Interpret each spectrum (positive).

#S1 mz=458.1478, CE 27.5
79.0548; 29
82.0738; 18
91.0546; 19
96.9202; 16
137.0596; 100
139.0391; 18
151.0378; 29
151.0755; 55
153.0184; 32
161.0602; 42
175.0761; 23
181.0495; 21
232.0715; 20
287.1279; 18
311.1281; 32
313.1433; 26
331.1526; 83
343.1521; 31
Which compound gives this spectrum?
Fragments with one fitting formula: 139.0391 C7H7O3+, 91.0546 C7H7+, 79.0548 C6H7+. Formula candidates: C23H25ClN3O5+ 0.31.

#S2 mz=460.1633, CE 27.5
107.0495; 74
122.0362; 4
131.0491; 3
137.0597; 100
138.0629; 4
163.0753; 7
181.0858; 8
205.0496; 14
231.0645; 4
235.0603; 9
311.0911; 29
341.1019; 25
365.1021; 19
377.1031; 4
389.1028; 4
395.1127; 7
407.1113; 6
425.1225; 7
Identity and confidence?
Fragments with one fitting formula: 107.0495 C7H7O+. Formula candidates: C23H27ClN3O5+ 0.24.

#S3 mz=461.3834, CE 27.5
55.0551; 22 (C4H7+)
67.0550; 67 (C5H7+)
69.0707; 55 (C5H9+)
79.0548; 24 (C6H7+)
81.0706; 85 (C6H9+)
91.0546; 18 (C7H7+)
93.0705; 35 (C7H9+)
95.0860; 67 (C7H11+)
105.0704; 20 (C8H9+)
107.0859; 29 (C8H11+)
109.1015; 41 (C8H13+)
119.0859; 20 (C9H11+)
121.1014; 31 (C9H13+)
123.1170; 18 (C9H15+)
133.1013; 17 (C10H13+)
135.1171; 19 (C10H15+)
261.2212; 25
279.2319; 100
Best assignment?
C26H53O6+; most likely C26H52O6 as [M+H]+. No structure assigned. Estimated probability 0.91.
Ranked candidates for C26H52O6 [M+H]+: CCCCCCCCCC(O)C(O)CCC(O)C(O)CCCCCCCCCCC(=O)O (in silico) (9%); 2,16,17,21-tetrahydroxyhexacosanoic acid, CCCCCC(O)CCCC(O)C(O)CCCCCCCCCCCCCC(O)C(=O)O (5%); not listed (86%)

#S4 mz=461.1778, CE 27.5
69.0961; 3
107.0492; 1
137.0593; 1
167.0702; 1
189.0519; 2 (C9H10NaO3+)
203.0680; 1
219.0628; 6 (C10H12NaO4+)
230.0912; 1
231.0631; 1
233.0786; 1
234.0861; 35 (C11H15NaO4+•)
235.0920; 3
247.0946; 1
249.0739; 1
399.1963; 1
413.1564; 1
431.1661; 1
461.1778; 100 (C22H30NaO9+ precursor)
What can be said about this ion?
Tentatively COc1cc(C(O)C(CO)Oc2c(OC)cc(CCCO)cc2OC)cc(OC)c1O (C22H30O9, [M+Na]+). Estimated probability 0.50.
Ranked candidates for C22H30O9 [M+Na]+: COc1cc(C(O)C(CO)Oc2c(OC)cc(CCCO)cc2OC)cc(OC)c1O (50%); not listed (50%)

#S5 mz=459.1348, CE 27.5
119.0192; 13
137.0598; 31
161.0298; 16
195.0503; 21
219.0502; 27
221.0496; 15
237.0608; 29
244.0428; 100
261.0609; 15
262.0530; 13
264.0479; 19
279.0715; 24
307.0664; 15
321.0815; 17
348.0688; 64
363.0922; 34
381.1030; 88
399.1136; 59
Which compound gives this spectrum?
Neutral losses: C2H4O2 to 399.1136, C6H12O6 to 279.0715.

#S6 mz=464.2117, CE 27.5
69.0344; 13 (C4H5O+)
79.0549; 10 (C6H7+)
81.0341; 11 (C5H5O+)
85.0290; 45 (C4H5O2+)
91.0548; 7 (C7H7+)
93.0704; 10 (C7H9+)
97.0289; 14 (C5H5O2+)
105.0702; 92 (C8H9+)
121.0286; 21 (C7H5O2+)
121.1013; 9 (C9H13+)
122.1047; 7
127.0393; 11 (C6H7O3+)
137.0598; 7 (C8H9O2+)
145.0498; 16 (C6H9O4+)
153.0181; 11 (C7H5O4+)
163.0602; 8 (C6H11O5+)
182.0807; 9 (C9H12NO3+)
303.0498; 100
Identity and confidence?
C20H34NO11+; most likely C20H30O11 as [M+NH4]+. No structure assigned. Estimated probability 0.95.

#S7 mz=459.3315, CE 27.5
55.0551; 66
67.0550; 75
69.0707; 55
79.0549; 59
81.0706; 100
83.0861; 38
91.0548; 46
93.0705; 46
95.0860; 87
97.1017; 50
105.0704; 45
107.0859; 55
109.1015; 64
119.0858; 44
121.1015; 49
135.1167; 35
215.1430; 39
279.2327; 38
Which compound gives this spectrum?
Fragments with one fitting formula: 135.1167 C10H15+, 121.1015 C9H13+, 119.0858 C9H11+, 109.1015 C8H13+, 107.0859 C8H11+, 105.0704 C8H9+, 97.1017 C7H13+, 95.0860 C7H11+, 93.0705 C7H9+, 91.0548 C7H7+, 83.0861 C6H11+, 81.0706 C6H9+.

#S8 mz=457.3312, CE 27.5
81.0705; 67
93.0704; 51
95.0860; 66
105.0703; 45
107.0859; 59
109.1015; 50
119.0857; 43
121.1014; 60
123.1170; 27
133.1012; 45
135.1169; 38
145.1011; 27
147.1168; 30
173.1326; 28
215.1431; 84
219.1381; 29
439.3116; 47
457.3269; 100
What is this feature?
Formula candidates: C29H45O4+ 0.87. If C29H45O4+: assigned ions: 219.1381 C14H19O2+, 215.1431 C15H19O+, 173.1326 C13H17+, 147.1168 C11H15+, 145.1011 C11H13+, 135.1169 C10H15+, 133.1012 C10H13+, 123.1170 C9H15+, 121.1014 C9H13+, 119.0857 C9H11+, 109.1015 C8H13+, 107.0859 C8H11+, 105.0703 C8H9+, 95.0860 C7H11+, 93.0704 C7H9+, 81.0705 C6H9+.

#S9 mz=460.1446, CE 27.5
56.0504; 9 (C3H6N+)
74.0608; 100 (C3H8NO+)
84.0449; 5 (C4H6NO+)
97.0287; 3
98.0604; 7 (C5H8NO+)
98.9758; 14
102.0556; 7 (C4H8NO2+)
109.0289; 7 (C6H5O2+)
116.0709; 54 (C5H10NO2+)
116.9863; 4
120.0658; 15 (C4H10NO3+)
144.0656; 55 (C6H10NO3+)
162.0758; 8 (C6H12NO4+)
246.0979; 3
270.0970; 11 (C12H16NO6+)
288.1066; 6
400.0996; 5
418.1092; 4
Best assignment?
C19H26NO12+; most likely C19H25NO12 as [M+H]+. No structure assigned. Estimated probability 0.84.

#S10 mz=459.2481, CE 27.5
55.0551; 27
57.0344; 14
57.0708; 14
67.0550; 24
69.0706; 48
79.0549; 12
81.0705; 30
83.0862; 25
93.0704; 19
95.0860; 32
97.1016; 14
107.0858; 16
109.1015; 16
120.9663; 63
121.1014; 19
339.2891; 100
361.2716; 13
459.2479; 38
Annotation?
Neutral losses: H3PO4 to 361.2716. Fragments with one fitting formula: 121.1014 C9H13+, 109.1015 C8H13+, 107.0858 C8H11+, 97.1016 C7H13+, 95.0860 C7H11+, 93.0704 C7H9+, 83.0862 C6H11+, 81.0705 C6H9+.

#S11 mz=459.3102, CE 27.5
67.0550; 38 (C5H7+)
69.0707; 100 (C5H9+)
81.0705; 71 (C6H9+)
83.0862; 33 (C6H11+)
91.0548; 27 (C7H7+)
93.0704; 56 (C7H9+)
95.0860; 83 (C7H11+)
105.0703; 32 (C8H9+)
107.0858; 66 (C8H11+)
109.1015; 46 (C8H13+)
119.0857; 59 (C9H11+)
121.1013; 51 (C9H13+)
135.1171; 36 (C10H15+)
145.1014; 39 (C11H13+)
147.1169; 36 (C11H15+)
149.1324; 49 (C11H17+)
165.0913; 32 (C10H13O2+)
315.2321; 66 (C21H31O2+)
What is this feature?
C28H43O5+; most likely C28H42O5 as [M+H]+. No structure assigned. Estimated probability 0.80.
Ranked candidates for C28H42O5 [M+H]+: Chaxine B, CC(C)C(C)C=CC(C)C1CCC2C(=CC(=O)OC3(C)CCC(O)CC3=O)C(=O)CCC21C (13%); CC(C)C(C)C=CC(C)C1CCC2C(=CC(=O)OC3CCC(C)(O)C(=O)C3)C(=O)CCC21C (9%); not listed (78%)

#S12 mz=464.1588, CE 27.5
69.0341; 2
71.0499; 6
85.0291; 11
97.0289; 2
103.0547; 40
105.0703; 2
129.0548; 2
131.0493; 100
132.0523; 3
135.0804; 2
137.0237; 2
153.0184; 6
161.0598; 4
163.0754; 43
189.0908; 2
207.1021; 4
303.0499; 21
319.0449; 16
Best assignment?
Fragments with one fitting formula: 103.0547 C8H7+, 85.0291 C4H5O2+.

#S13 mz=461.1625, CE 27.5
70.0658; 1
73.0475; 1
85.0291; 1
91.0579; 3
97.0283; 1
129.0557; 1
139.0388; 1 (C7H7O3+)
143.0338; 1
153.0184; 4 (C7H5O4+)
153.0530; 1
167.0559; 1 (C5H11O6+)
225.0437; 1
315.1047; 18 (C12H20NaO8+)
316.1081; 1
331.1005; 1
359.0286; 2
429.0909; 1
461.1627; 100 (C18H30NaO12+ precursor)
What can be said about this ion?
C18H30NaO12+; most likely C18H30O12 as [M+Na]+. No structure assigned. Estimated probability 0.72.

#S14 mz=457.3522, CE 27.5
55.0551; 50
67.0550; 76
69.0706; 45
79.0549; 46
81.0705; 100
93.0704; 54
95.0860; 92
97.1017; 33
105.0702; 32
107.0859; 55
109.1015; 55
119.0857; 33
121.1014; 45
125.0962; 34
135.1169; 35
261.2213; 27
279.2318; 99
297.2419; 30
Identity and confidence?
Formula candidates: C26H49O6+ 0.58. The first would be C26H48O6 as [M+H]+. If C26H49O6+: peaks explained: 297.2419 C18H33O3+, 279.2318 C18H31O2+, 135.1169 C10H15+, 125.0962 C8H13O+, 121.1014 C9H13+, 119.0857 C9H11+, 109.1015 C8H13+, 107.0859 C8H11+, 105.0702 C8H9+, 97.1017 C7H13+, 95.0860 C7H11+, 93.0704 C7H9+, 81.0705 C6H9+, 79.0549 C6H7+, 69.0706 C5H9+, 67.0550 C5H7+, 55.0551 C4H7+.

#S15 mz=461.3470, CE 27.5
55.0551; 56 (C4H7+)
67.0550; 80 (C5H7+)
69.0707; 39 (C5H9+)
79.0549; 34 (C6H7+)
81.0705; 86 (C6H9+)
83.0862; 73 (C6H11+)
91.0547; 25 (C7H7+)
93.0705; 43 (C7H9+)
95.0860; 85 (C7H11+)
107.0860; 26 (C8H11+)
109.1016; 42 (C8H13+)
111.0807; 34 (C7H11O+)
121.1015; 27 (C9H13+)
123.1170; 20 (C9H15+)
129.0911; 42 (C7H13O2+)
261.2216; 32
279.2318; 100
297.2427; 26 (C18H33O3+)
Annotation?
C25H49O7+; most likely C25H48O7 as [M+H]+. No structure assigned. Estimated probability 0.76.

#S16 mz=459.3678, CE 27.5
55.0551; 37 (C4H7+)
67.0550; 79 (C5H7+)
69.0707; 50 (C5H9+)
79.0550; 34 (C6H7+)
81.0706; 99 (C6H9+)
83.0862; 25 (C6H11+)
91.0547; 28 (C7H7+)
93.0704; 44 (C7H9+)
95.0861; 100 (C7H11+)
105.0703; 29 (C8H9+)
107.0860; 40 (C8H11+)
109.1016; 77 (C8H13+)
119.0858; 31 (C9H11+)
121.1015; 40 (C9H13+)
127.1119; 25 (C8H15O+)
135.1168; 31 (C10H15+)
261.2210; 28
279.2319; 83
Best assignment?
Ion formula probably C26H51O6+. Estimated probability 0.50.

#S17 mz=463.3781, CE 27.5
55.0551; 31 (C4H7+)
57.0707; 36 (C4H9+)
67.0550; 42 (C5H7+)
69.0705; 77 (C5H9+)
79.0549; 38 (C6H7+)
81.0706; 100 (C6H9+)
93.0707; 68 (C7H9+)
95.0860; 63 (C7H11+)
107.0859; 60 (C8H11+)
109.1015; 46 (C8H13+)
119.0857; 33 (C9H11+)
121.1016; 39 (C9H13+)
133.1013; 41 (C10H13+)
135.1168; 48 (C10H15+)
145.1016; 29 (C11H13+)
157.0498; 30 (C7H9O4+)
427.3561; 33 (C29H47O2+ (2 H2O lost))
445.3673; 44 (C29H49O3+ (H2O lost))
Annotation?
C29H51O4+; most likely C29H50O4 as [M+H]+. No structure assigned. Estimated probability 0.80.

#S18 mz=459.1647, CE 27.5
79.0549; 6 (C6H7+)
107.0496; 8 (C7H7O+)
123.0443; 7 (C7H7O2+)
128.0621; 5
129.0701; 8 (C10H9+)
146.0728; 7
157.0651; 7 (C11H9O+)
167.0703; 66 (C9H11O3+)
174.0676; 16 (C11H10O2+•)
185.0599; 8 (C12H9O2+)
189.0911; 12 (C12H13O2+)
202.0622; 9
212.0461; 5
219.0642; 9
230.0574; 7
245.0808; 100 (C14H13O4+)
399.1437; 18 (C22H23O7+ (C2H4O2 lost))
459.1591; 5
Which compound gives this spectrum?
Ion formula probably C24H27O9+. Estimated probability 0.86.
Ranked candidates for C24H26O9 [M+H]+: CC1OC1(C)C(=O)OC1c2cc3ccc(=O)oc3cc2OC(C)(C)C1OC(=O)C1(C)OC1C (14%); not listed (86%)

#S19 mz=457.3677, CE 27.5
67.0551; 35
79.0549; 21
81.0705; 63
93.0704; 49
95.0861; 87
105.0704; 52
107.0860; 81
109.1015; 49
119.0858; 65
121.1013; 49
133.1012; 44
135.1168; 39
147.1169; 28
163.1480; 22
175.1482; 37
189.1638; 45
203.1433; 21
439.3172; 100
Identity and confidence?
Fragments with one fitting formula: 163.1480 C12H19+, 147.1169 C11H15+, 135.1168 C10H15+, 133.1012 C10H13+, 121.1013 C9H13+, 119.0858 C9H11+, 109.1015 C8H13+, 107.0860 C8H11+, 105.0704 C8H9+, 95.0861 C7H11+, 93.0704 C7H9+, 81.0705 C6H9+.

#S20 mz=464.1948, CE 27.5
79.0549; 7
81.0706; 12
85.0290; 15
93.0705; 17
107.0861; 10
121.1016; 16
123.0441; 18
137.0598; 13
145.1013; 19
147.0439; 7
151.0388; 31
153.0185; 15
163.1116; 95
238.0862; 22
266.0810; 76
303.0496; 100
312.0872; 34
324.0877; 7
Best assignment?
Fragments with one fitting formula: 163.1116 C11H15O+, 145.1013 C11H13+, 123.0441 C7H7O2+, 121.1016 C9H13+, 107.0861 C8H11+, 93.0705 C7H9+, 85.0290 C4H5O2+, 79.0549 C6H7+.

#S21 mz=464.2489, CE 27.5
57.0343; 9 (C3H5O+)
69.0344; 7 (C4H5O+)
71.0499; 60 (C4H7O+)
79.0549; 12 (C6H7+)
83.0499; 7 (C5H7O+)
85.0291; 72 (C4H5O2+)
93.0705; 24 (C7H9+)
95.0860; 20 (C7H11+)
121.1014; 43 (C9H13+)
129.0547; 30 (C6H9O3+)
147.0653; 15 (C6H11O4+)
151.0394; 7 (C8H7O3+)
153.0179; 10 (C7H5O4+)
163.1120; 7 (C11H15O+)
164.0922; 5 (C6H14NO4+)
229.0497; 5 (C13H9O4+)
303.0497; 100
318.0325; 8
Identity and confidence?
Ion formula probably C21H38NO10+. Estimated probability 0.58.

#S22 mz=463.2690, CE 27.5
67.0550; 6 (C5H7+)
81.0705; 6 (C6H9+)
85.0655; 5 (C5H9O+)
93.0704; 6 (C7H9+)
113.0601; 14 (C6H9O2+)
137.0598; 17 (C8H9O2+)
153.0545; 5 (C8H9O3+)
165.0912; 19 (C10H13O2+)
169.0497; 10 (C8H9O4+)
175.0756; 10 (C11H11O2+)
181.0859; 9 (C10H13O3+)
193.0860; 50 (C11H13O3+)
207.1016; 6 (C12H15O3+)
209.0809; 5 (C11H13O4+)
211.0965; 100 (C11H15O4+)
225.1121; 39 (C12H17O4+)
253.1798; 12 (C15H25O3+)
445.2636; 7
Best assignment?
C26H39O7+; most likely C26H38O7 as [M+H]+. No structure assigned. Estimated probability 0.72.
Ranked candidates for C26H38O7 [M+H]+: COC(=O)C1C(=O)C(C)=C2OC3(CC2(C)C1C)C(C)CCC1C(C)(C)OC(=O)C(O)CC13C (10%); Cc1c(O)c(C(=O)C(C)C)c(O)c(C(CC(C)C)C2=C(O)C(C)(C)C(O)C(C)(C)C2=O)c1O (in silico) (3%); COC(=O)C1C(=O)C(C)=C2OC3(CC2(C)C1C)C(C)CCC1C(C)(C)OC(=O)CC(O)C13C (in silico) (3%); not listed (84%)

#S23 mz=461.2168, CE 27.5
95.0861; 3
97.0653; 3
127.0391; 5 (C6H7O3+)
137.0961; 7 (C9H13O+)
139.1117; 4
155.0338; 16 (C7H7O4+)
163.0390; 3
183.1017; 12 (C10H15O3+)
191.0703; 29 (C11H11O3+)
208.0730; 5
209.0451; 4 (C10H9O5+)
209.0809; 11 (C11H13O4+)
223.0963; 13 (C12H15O4+)
237.1484; 11 (C14H21O3+)
251.0915; 7 (C13H15O5+)
277.1435; 3
391.1748; 100 (C21H27O7+ (C4H6O lost))
392.1781; 7
What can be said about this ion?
C25H33O8+; most likely C25H32O8 as [M+H]+. No structure assigned. Estimated probability 0.83.
Ranked candidates for C25H32O8 [M+H]+: Albaspidin, CCCC(=O)C1=C(O)C(CC2=C(O)C(C)(C)C(=O)C(C(=O)CCC)=C2O)=C(O)C(C)(C)C1=O (13%); not listed (87%)

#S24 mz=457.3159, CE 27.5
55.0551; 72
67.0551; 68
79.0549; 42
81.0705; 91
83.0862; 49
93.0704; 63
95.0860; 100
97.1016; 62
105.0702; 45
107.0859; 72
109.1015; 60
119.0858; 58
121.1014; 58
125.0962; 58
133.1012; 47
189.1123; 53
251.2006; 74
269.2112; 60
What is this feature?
Formula candidates: C25H45O7+ 0.67. The first would be C25H44O7 as [M+H]+. If C25H45O7+: fragments: 269.2112 C16H29O3+, 251.2006 C16H27O2+, 189.1123 C9H17O4+, 133.1012 C10H13+, 125.0962 C8H13O+, 121.1014 C9H13+, 119.0858 C9H11+, 109.1015 C8H13+, 107.0859 C8H11+, 105.0702 C8H9+, 97.1016 C7H13+, 95.0860 C7H11+, 93.0704 C7H9+, 83.0862 C6H11+, 81.0705 C6H9+, 79.0549 C6H7+, 67.0551 C5H7+, 55.0551 C4H7+.

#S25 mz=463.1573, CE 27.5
71.0498; 4 (C4H7O+)
85.0290; 8 (C4H5O2+)
91.0577; 1
97.0286; 1
127.0388; 1
129.0544; 2
145.0492; 1
153.0186; 3 (C7H5O4+)
155.0703; 1
191.0700; 1
205.0471; 59 (C9H10NaO4+)
206.0503; 2
221.0806; 1
266.0764; 6 (C11H15NaO6+•)
267.0834; 2
278.1016; 1
302.0152; 1
463.1571; 100 (C21H28NaO10+ precursor)
Best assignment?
Tentatively COc1cc(C(O)C(CO)Oc2c(OC)cc(C(O)C(O)CO)cc2OC)ccc1O (C21H28O10, [M+Na]+). Estimated probability 0.55.
Ranked candidates for C21H28O10 [M+Na]+: COc1cc(C(O)C(CO)Oc2c(OC)cc(C(O)C(O)CO)cc2OC)ccc1O (55%); not listed (45%)

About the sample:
Source given for the study: Callistemon rigidus
Acquired on: Q Exactive
Data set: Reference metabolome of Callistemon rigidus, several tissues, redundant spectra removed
